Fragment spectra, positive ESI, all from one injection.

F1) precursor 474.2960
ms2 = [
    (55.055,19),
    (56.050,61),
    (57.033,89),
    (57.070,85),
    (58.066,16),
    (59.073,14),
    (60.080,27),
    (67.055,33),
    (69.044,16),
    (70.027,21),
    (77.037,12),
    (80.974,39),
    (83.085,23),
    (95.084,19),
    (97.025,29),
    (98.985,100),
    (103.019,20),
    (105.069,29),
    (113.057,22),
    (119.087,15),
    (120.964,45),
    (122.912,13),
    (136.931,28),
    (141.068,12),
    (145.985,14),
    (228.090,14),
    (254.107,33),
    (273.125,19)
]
Best ion formula, uncertain: C22H46NNaO6P+. Another ion of the same compound would help confirm this. Estimated probability 0.77. Retention time: 226 s.
Peak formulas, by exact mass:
55.055 C4H7+
56.050 C3H6N+
57.033 C3H5O+
57.070 C4H9+
58.066 C3H8N+
60.080 C3H10N+
67.055 C5H7+
70.027 CH5NNaO+
80.974 H2O3P+
83.085 C6H11+
95.084 C7H11+
105.069 C8H9+
113.057 C4H10NaO2+

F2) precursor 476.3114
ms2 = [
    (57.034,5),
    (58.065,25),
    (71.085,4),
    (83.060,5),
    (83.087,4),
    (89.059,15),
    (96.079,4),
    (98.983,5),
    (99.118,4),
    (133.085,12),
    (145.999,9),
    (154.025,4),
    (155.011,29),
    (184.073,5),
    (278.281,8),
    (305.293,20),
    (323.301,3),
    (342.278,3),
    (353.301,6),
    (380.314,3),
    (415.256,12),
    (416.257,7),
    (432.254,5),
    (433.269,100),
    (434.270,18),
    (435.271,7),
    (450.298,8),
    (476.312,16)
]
Best ion formula, uncertain: C22H48NNaO6P+. Estimated probability 0.70. Retention time: 226 s.
Peak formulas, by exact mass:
57.034 C3H5O+
58.065 C3H8N+
145.999 C4H5NO3P+
278.281 C17H37NNa+
353.301 C20H42NaO3+
415.256 C20H41NaO5P+ (C2H7NO lost)
433.269 C20H43NaO6P+ (C2H5N lost)
476.312 precursor

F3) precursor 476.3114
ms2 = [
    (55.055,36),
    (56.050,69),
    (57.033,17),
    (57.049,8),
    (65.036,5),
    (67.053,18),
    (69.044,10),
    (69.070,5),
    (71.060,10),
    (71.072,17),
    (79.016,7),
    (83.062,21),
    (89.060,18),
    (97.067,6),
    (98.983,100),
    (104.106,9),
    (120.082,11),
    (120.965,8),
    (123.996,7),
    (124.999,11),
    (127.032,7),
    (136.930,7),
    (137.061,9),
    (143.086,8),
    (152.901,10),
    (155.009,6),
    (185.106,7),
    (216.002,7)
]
Best ion formula, uncertain: C22H48NNaO6P+. A better scan would help confirm this. Estimated probability 0.69. Retention time: 226 s.
Peak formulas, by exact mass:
55.055 C4H7+
56.050 C3H6N+
57.033 C3H5O+
67.053 C5H7+
69.070 C5H9+
104.106 C5H14NO+

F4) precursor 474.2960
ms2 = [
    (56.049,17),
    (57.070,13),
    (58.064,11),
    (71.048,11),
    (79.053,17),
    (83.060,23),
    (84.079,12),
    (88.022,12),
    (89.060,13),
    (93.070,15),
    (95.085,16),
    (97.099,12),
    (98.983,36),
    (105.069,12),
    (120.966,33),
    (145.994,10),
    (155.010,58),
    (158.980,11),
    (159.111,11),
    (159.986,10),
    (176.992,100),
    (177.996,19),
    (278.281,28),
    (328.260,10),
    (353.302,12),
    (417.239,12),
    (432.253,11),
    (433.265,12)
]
Best ion formula, uncertain: C22H46NNaO6P+. A better scan would help confirm this. Estimated probability 0.71. Retention time: 228 s.
Peak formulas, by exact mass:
56.049 C3H6N+
57.070 C4H9+
58.064 C3H8N+
71.048 C4H7O+
79.053 C6H7+
93.070 C7H9+
95.085 C7H11+
105.069 C8H9+
158.980 C3H5NaO4P+
176.992 C3H7NaO5P+
278.281 C17H37NNa+
353.302 C20H42NaO3+

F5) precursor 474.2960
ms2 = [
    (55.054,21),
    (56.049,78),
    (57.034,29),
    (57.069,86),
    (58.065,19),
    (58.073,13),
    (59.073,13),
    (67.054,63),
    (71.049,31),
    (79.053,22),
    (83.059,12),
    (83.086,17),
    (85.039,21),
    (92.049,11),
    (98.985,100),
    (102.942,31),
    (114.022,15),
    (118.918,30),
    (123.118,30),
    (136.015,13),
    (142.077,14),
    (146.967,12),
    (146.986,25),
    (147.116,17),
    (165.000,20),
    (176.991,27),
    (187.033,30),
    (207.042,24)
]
Likely the lipid LPE O-17:1 (C22H46NO6P, [M+Na]+). Another ion of the same compound would help confirm this. Estimated probability 0.85. Retention time: 228 s.
Peak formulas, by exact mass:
55.054 C4H7+
56.049 C3H6N+
57.034 C3H5O+
57.069 C4H9+
58.065 C3H8N+
67.054 C5H7+
71.049 C4H7O+
79.053 C6H7+
92.049 C6H6N+
147.116 C11H15+
176.991 C3H7NaO5P+

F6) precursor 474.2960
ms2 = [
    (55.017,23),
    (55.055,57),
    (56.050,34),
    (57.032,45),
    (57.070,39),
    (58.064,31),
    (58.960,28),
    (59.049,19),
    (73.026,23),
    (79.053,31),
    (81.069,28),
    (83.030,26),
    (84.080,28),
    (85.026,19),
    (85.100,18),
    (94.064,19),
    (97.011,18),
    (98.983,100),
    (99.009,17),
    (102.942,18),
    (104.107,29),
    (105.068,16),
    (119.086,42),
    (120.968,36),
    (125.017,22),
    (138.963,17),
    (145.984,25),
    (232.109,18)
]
Likely the lipid LPE O-17:1 (C22H46NO6P, [M+Na]+). Another ion of the same compound would help confirm this. Estimated probability 0.81. Retention time: 230 s.
Peak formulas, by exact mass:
55.017 C3H3O+
55.055 C4H7+
56.050 C3H6N+
57.032 C3H5O+
57.070 C4H9+
58.064 C3H8N+
59.049 C3H7O+
79.053 C6H7+
81.069 C6H9+
84.080 C5H10N+
85.026 C2H6NaO2+
94.064 C6H8N+
104.107 C5H14NO+
119.086 C9H11+
120.968 C2H2O4P+

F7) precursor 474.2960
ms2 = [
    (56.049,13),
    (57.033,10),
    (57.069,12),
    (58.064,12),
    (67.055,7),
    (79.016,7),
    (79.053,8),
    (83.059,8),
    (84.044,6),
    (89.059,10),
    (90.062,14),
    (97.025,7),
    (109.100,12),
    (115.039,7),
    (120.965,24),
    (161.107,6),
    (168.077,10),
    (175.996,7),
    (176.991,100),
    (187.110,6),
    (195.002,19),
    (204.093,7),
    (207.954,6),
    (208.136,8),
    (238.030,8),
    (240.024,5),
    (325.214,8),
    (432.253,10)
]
Best ion formula, uncertain: C22H46NNaO6P+. A better scan would help confirm this. Estimated probability 0.80. Retention time: 232 s.
Peak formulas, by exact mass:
56.049 C3H6N+
57.033 C3H5O+
57.069 C4H9+
58.064 C3H8N+
67.055 C5H7+
79.016 C3H4NaO+
84.044 C4H6NO+
109.100 C8H13+
115.039 C5H7O3+
176.991 C3H7NaO5P+
195.002 C3H9NaO6P+

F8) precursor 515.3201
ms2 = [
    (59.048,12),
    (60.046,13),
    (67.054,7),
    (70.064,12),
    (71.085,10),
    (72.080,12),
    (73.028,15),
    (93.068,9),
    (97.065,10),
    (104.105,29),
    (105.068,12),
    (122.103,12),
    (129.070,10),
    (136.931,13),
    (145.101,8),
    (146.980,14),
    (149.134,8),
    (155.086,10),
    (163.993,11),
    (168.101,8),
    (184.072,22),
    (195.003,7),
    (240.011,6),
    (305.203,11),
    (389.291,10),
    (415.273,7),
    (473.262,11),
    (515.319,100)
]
Best ion formula, uncertain: C24H49N2NaO6P+. Another ion of the same compound would help confirm this. Estimated probability 0.62. Retention time: 232 s.
Peak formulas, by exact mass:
59.048 C3H7O+
67.054 C5H7+
70.064 C4H8N+
71.085 C5H11+
72.080 C4H10N+
73.028 C3H5O2+
97.065 C6H9O+
129.070 C10H9+
145.101 C11H13+
168.101 C9H14NO2+
415.273 C21H40N2O4P+
515.319 precursor

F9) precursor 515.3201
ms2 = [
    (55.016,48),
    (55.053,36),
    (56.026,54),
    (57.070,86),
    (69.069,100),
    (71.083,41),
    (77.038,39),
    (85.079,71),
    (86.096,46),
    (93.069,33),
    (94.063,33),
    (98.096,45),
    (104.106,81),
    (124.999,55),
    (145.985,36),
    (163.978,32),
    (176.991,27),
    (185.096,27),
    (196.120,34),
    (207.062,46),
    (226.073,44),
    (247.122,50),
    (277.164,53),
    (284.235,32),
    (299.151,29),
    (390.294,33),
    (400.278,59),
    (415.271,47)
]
Best ion formula, uncertain: C24H49N2NaO6P+. Another ion of the same compound would help confirm this. Estimated probability 0.66. Retention time: 232 s.
Peak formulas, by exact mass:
55.016 CH4NaO+
55.053 C4H7+
57.070 C4H9+
69.069 C5H9+
77.038 C6H5+
86.096 C5H12N+
93.069 C7H9+
94.063 C4H9NNa+
98.096 C6H12N+
104.106 C5H14NO+
185.096 C13H13O+
196.120 C10H16N2O2+•

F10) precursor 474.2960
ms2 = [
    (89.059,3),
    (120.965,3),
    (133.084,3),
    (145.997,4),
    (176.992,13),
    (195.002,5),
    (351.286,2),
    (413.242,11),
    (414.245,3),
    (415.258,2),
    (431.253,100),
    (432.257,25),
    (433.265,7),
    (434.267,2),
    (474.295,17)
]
Tentatively the lipid LPE O-17:1 (C22H46NO6P, [M+Na]+). Estimated probability 0.86. Retention time: 233 s.
Peak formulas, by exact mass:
176.992 C3H7NaO5P+
195.002 C3H9NaO6P+
413.242 C20H39NaO5P+ (C2H7NO lost)
431.253 C20H41NaO6P+ (C2H5N lost)
474.295 precursor

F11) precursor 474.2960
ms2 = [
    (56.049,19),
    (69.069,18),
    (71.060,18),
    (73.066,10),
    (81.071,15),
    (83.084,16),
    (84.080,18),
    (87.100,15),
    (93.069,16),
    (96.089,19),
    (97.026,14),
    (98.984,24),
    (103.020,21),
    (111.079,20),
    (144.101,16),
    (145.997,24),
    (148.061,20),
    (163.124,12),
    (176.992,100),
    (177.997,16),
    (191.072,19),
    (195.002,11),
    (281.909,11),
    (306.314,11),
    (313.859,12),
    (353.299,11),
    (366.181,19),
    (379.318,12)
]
Tentatively the lipid LPE O-17:1 (C22H46NO6P, [M+Na]+). A better scan would help confirm this. Estimated probability 0.82. Retention time: 233 s.
Peak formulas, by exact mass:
56.049 C3H6N+
69.069 C5H9+
84.080 C5H10N+
97.026 C3H6NaO2+
111.079 C5H12NaO+
144.101 C7H14NO2+
145.997 C2H6NNaO3P+
176.992 C3H7NaO5P+
195.002 C3H9NaO6P+
379.318 C22H44NaO3+ (H2NO3P lost)

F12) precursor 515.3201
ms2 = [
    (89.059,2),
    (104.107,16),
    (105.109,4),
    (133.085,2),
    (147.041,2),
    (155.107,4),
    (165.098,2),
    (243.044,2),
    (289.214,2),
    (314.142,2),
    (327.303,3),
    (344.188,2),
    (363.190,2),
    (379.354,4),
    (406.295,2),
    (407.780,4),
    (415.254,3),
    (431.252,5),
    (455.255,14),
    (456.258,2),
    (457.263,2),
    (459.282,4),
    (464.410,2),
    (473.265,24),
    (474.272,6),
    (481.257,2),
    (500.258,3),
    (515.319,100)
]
Fragments with one fitting formula: 104.107 C5H14NO+, 89.059 C4H9O2+. Often a marker: 104.107 (choline); isomers are possible. Retention time: 233 s.

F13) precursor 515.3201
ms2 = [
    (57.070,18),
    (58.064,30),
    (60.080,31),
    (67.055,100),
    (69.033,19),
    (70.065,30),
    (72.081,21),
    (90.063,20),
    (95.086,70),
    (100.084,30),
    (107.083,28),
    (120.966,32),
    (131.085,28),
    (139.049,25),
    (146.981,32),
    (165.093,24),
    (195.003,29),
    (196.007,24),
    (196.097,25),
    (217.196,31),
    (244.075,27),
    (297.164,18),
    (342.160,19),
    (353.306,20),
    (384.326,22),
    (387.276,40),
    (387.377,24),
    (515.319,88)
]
Best ion formula, uncertain: C24H49N2NaO6P+. Another ion of the same compound would help confirm this. Estimated probability 0.68. Retention time: 234 s.
Peak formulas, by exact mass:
57.070 C4H9+
58.064 C3H8N+
60.080 C3H10N+
69.033 C4H5O+
70.065 C4H8N+
72.081 C4H10N+
95.086 C7H11+
131.085 C10H11+
139.049 C6H7N2O2+
146.981 C2H5NaO4P+
196.097 C10H14NO3+
515.319 precursor

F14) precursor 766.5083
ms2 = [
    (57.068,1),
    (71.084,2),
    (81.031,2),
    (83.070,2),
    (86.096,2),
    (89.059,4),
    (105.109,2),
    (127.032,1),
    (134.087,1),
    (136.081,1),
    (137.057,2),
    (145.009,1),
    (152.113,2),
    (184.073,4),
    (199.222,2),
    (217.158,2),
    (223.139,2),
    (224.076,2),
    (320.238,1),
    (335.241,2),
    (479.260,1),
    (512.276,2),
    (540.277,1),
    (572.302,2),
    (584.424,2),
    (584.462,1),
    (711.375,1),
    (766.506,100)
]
Fragments with one fitting formula: 89.059 C4H9O2+, 86.096 C5H12N+. Often a marker: 89.059 (polyethylene glycol unit); isomers are possible. Retention time: 234 s.

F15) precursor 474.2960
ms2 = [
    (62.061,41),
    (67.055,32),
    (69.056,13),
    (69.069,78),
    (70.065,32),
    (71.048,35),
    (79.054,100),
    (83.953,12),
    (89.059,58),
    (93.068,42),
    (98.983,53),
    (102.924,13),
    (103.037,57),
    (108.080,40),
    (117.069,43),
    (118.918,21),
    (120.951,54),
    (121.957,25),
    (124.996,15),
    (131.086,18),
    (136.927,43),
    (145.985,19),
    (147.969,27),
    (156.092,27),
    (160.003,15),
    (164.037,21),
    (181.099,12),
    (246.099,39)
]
Ion formula C22H46NNaO6P+; adduct and structure open. A better scan would help confirm this. Estimated probability 0.95. Retention time: 236 s.
Peak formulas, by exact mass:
62.061 C2H8NO+
67.055 C5H7+
69.069 C5H9+
70.065 C4H8N+
71.048 C4H7O+
79.054 C6H7+
108.080 C7H10N+
117.069 C9H9+
131.086 C10H11+
156.092 C12H12+•

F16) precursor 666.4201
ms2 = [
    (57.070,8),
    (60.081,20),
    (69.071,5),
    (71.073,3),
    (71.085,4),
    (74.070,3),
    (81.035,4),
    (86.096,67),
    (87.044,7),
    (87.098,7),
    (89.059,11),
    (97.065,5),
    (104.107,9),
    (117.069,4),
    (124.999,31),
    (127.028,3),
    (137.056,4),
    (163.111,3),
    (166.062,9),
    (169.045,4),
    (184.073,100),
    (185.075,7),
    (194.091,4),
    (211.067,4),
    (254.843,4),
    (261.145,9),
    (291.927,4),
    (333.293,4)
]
Fragments with one fitting formula: 104.107 C5H14NO+, 89.059 C4H9O2+, 87.044 C4H7O2+, 86.096 C5H12N+, 60.081 C3H10N+, 57.070 C4H9+. Retention time: 236 s.

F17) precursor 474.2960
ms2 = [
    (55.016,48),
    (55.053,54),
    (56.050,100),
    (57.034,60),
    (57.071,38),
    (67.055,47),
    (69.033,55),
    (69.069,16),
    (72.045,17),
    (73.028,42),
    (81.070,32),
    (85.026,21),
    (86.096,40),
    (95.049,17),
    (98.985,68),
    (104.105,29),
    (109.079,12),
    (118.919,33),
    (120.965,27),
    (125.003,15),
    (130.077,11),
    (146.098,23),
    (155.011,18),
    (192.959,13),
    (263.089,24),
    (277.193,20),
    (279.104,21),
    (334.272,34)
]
Ion formula C22H46NNaO6P+; adduct and structure open. A better scan would help confirm this. Estimated probability 0.96. Retention time: 237 s.
Peak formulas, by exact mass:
55.016 CH4NaO+
56.050 C3H6N+
57.034 C3H5O+
67.055 C5H7+
69.033 C4H5O+
69.069 C5H9+
72.045 C3H6NO+
73.028 C3H5O2+
81.070 C6H9+
85.026 C2H6NaO2+
86.096 C5H12N+
95.049 C6H7O+
130.077 C10H10+•

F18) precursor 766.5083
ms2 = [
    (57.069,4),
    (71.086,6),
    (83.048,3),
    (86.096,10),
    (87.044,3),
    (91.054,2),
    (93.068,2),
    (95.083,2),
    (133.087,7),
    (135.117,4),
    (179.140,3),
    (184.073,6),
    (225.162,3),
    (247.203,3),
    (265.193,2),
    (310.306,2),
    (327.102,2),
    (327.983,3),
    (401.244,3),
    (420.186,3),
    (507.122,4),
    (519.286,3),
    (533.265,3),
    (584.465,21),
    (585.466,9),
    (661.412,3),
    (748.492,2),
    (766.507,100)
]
Fragments with one fitting formula: 91.054 C7H7+, 87.044 C4H7O2+, 86.096 C5H12N+, 71.086 C5H11+, 57.069 C4H9+. Retention time: 238 s.

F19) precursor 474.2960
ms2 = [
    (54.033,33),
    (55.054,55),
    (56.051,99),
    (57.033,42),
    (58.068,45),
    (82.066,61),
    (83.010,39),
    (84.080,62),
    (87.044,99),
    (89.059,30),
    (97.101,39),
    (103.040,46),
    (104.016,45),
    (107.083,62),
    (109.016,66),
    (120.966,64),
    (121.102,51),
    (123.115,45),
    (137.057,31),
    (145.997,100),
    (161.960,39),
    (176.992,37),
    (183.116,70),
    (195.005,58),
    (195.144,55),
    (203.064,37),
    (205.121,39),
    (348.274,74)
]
Best ion formula, uncertain: C26H40N3O5+. Retention time: 239 s.

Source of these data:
Organism or sample type: Tunicata
Acquired on: 6545 Q-TOF LC/MS
Preparation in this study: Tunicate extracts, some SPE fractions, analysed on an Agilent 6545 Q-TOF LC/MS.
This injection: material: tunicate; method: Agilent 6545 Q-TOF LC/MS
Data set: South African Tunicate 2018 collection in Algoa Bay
